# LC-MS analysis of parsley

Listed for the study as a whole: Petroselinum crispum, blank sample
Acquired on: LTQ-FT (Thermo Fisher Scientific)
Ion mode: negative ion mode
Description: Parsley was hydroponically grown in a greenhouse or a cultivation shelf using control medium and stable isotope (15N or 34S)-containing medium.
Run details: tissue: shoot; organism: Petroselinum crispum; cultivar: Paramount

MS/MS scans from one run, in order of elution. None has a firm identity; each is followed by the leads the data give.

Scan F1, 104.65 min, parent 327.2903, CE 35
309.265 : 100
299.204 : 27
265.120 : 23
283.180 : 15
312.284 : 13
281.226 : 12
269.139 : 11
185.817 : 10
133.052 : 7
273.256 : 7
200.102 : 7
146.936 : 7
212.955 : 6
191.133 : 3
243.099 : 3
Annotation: Tentative composition C20H39O3-. Some main peaks are unassigned, so the spectrum may be mixed.

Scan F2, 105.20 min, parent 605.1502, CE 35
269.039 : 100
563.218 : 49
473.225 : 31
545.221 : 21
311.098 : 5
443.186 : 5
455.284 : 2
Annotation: The ion is C28H29O15-. This scan alone may not settle the call. Some main peaks are unassigned, so the spectrum may be mixed.

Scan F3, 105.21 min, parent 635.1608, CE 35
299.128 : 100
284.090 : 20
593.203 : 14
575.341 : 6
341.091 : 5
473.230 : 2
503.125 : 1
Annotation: Tentative composition C29H31O16-. This scan alone may not settle the call.
Peak assignments: 299.128 C18H19O4-; 284.090 C13H16O7-•

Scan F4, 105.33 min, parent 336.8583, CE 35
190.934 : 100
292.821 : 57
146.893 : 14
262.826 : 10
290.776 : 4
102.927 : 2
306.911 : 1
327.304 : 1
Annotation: Likely inorganic or metal-containing ion. This scan alone may not settle the call.

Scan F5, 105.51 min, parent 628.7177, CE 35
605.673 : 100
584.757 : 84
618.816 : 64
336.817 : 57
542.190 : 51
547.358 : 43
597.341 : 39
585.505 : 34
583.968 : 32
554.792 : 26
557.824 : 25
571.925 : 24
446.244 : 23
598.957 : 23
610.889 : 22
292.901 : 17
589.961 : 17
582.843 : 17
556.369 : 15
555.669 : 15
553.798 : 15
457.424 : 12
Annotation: Likely inorganic or metal-containing ion.

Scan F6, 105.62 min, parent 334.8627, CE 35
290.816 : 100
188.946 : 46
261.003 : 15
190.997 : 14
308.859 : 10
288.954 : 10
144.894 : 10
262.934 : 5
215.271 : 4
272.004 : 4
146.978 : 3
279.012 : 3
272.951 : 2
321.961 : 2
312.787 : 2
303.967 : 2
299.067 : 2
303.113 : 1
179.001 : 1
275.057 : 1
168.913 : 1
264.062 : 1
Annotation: Likely inorganic or metal-containing ion.

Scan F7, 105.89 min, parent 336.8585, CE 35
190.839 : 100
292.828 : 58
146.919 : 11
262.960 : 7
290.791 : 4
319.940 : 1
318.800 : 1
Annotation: Likely inorganic or metal-containing ion.

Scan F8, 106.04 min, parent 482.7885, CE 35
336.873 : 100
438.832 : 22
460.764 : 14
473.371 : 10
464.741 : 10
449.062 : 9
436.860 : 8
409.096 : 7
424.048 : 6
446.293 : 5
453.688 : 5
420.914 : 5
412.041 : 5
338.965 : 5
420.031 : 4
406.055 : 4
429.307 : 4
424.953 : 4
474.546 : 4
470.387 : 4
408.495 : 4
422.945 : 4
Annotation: Likely inorganic or metal-containing ion. The spectrum may be mixed.

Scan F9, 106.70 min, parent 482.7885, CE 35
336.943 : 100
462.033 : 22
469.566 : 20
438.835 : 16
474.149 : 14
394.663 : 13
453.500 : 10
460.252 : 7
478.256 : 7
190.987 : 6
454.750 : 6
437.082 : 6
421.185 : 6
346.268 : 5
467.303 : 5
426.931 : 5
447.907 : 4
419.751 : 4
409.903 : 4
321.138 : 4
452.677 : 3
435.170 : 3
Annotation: Likely inorganic or metal-containing ion. The spectrum may be mixed.
